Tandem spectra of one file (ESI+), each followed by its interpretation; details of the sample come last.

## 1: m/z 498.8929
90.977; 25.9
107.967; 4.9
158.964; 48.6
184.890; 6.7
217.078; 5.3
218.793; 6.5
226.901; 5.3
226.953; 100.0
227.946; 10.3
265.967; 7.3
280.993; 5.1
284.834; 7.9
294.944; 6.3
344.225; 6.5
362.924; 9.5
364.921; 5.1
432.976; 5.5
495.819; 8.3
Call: Reads as inorganic or metal-containing ion. A better scan would help confirm this. Confidence 0.64. Observed at 10.1 min.

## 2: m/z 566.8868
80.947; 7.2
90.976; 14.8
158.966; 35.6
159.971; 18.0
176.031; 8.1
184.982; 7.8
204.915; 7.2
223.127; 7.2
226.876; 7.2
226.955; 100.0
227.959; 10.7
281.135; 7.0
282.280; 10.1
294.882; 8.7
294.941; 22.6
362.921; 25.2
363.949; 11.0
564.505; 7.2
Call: Reads as inorganic or metal-containing ion. A better scan would help confirm this. Confidence 0.73. Observed at 10.1 min.

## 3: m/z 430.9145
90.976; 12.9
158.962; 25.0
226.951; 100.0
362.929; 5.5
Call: Reads as inorganic or metal-containing ion. Confidence 0.80. Observed at 10.1 min.

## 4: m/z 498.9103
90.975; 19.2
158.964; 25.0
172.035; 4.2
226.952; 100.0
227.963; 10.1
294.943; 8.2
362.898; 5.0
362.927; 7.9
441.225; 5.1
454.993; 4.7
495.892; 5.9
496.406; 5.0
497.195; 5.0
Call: Reads as inorganic or metal-containing ion. Confidence 0.80. Observed at 10.1 min.

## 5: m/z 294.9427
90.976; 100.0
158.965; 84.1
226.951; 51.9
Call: Reads as inorganic or metal-containing ion. Confidence 0.80. Observed at 10.1 min.

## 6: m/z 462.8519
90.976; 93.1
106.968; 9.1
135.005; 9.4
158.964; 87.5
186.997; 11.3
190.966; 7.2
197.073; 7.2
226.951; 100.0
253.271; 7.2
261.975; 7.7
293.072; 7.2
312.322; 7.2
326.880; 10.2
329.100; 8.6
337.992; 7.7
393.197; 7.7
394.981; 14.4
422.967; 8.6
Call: Reads as inorganic or metal-containing ion. A better scan would help confirm this. Confidence 0.63. Observed at 10.1 min.

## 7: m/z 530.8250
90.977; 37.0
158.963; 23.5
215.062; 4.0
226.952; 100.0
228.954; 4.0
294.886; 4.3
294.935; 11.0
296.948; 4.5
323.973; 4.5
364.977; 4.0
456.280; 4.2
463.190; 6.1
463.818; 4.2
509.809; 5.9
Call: Reads as inorganic or metal-containing ion. A better scan would help confirm this. Confidence 0.74. Observed at 10.1 min.

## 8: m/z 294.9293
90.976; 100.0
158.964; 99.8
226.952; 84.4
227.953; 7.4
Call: Reads as inorganic or metal-containing ion. Confidence 0.80. Observed at 10.2 min.

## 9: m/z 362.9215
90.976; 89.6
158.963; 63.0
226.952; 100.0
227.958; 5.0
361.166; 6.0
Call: Reads as inorganic or metal-containing ion. Confidence 0.80. Observed at 10.2 min.

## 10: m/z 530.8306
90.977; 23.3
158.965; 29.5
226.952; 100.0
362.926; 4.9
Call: Reads as inorganic or metal-containing ion. Confidence 0.80. Observed at 10.2 min.

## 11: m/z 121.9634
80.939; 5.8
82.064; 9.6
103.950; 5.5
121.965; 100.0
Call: Reads as inorganic or metal-containing ion. Confidence 0.80. Observed at 10.2 min.

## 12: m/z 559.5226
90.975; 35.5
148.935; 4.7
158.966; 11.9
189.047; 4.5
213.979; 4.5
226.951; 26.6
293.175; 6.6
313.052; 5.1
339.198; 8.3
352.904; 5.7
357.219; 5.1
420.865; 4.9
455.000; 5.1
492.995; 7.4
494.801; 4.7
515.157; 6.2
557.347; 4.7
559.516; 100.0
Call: Best ion formula, uncertain: C34H68N2NaO2+. Another ion of the same compound would help confirm this. Observed at 10.3 min.

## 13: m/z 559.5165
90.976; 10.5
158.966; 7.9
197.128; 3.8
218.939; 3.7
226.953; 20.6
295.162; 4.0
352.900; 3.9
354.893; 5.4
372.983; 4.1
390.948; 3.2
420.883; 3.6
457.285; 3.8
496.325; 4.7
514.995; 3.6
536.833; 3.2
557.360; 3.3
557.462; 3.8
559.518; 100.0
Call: Best ion formula, uncertain: C34H68N2NaO2+. Another ion of the same compound would help confirm this. Observed at 10.3 min.

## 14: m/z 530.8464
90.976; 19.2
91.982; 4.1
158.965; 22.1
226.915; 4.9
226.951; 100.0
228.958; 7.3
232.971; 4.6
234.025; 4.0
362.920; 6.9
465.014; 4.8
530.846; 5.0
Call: Reads as inorganic or metal-containing ion. Confidence 0.80. Observed at 10.3 min.

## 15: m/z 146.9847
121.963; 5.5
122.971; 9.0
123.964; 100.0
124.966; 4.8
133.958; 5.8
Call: Reads as inorganic or metal-containing ion. Confidence 0.80. Observed at 10.3 min.

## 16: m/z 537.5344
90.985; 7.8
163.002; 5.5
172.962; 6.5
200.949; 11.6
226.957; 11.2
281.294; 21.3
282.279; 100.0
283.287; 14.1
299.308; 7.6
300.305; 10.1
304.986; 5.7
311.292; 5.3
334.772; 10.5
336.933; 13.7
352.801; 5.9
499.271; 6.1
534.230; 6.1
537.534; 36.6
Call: Best ion formula, uncertain: C34H69N2O2+. Confidence 0.55. Observed at 10.3 min.
Chance of each structure for C34H68N2O2 [M+H]+: 0.22 N-[2-(hexadecanoylamino)ethyl]hexadecanamide, CCCCCCCCCCCCCCCC(=O)NCCNC(=O)CCCCCCCCCCCCCCC | 0.03 2-hexyl-N-[2-(2-hexyldecanoylamino)ethyl]decanamide, CCCCCCCCC(CCCCCC)C(=O)NCCNC(=O)C(CCCCCC)CCCCCCCC | 0.75 none of these
Annotated peaks: m/z 281.294 C18H37N2+ | m/z 282.279 C18H36NO+ | m/z 299.308 C18H39N2O+ | m/z 311.292 C20H39O2+ | m/z 537.534 C34H69N2O2+ precursor

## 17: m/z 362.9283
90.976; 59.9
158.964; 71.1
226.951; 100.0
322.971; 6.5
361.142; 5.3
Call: Reads as inorganic or metal-containing ion. Confidence 0.80. Observed at 10.4 min.

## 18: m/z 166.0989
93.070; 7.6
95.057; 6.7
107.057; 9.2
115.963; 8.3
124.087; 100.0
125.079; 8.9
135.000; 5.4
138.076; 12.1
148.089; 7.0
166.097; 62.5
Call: Likely formula C8H11N3O ([M+H]+, ion C8H12N3O+). Confidence 0.84. Observed at 10.5 min.
Chance of each structure for C8H11N3O [M+H]+: 0.05 CC(=O)Nc1ccc(C)c(N)n1 (in silico) | 0.05 CC(=O)Nc1nc(N)ccc1C (in silico) | 0.90 none of these
Annotated peaks: m/z 93.070 C7H9+ (loss of CH3N3O) | m/z 124.087 C6H10N3+ (loss of C2H2O) | m/z 166.097 C8H12N3O+ precursor

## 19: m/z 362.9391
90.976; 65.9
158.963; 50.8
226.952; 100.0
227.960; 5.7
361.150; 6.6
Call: Reads as inorganic or metal-containing ion. Confidence 0.80. Observed at 10.5 min.

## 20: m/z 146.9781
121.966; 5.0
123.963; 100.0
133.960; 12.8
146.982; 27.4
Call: Reads as inorganic or metal-containing ion. Confidence 0.80. Observed at 10.5 min.

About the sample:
Source: Homo sapiens
Mass spectrometer: impact
Run details: clinical group: healthy; method: C18 reverse phase, ESI positive, Maxis Impact HD; time: day 6; extract: ethanol-water (9:1); material: feces
Study: Malawi Legume Study
Tags: Stool, metabolomics
Accession: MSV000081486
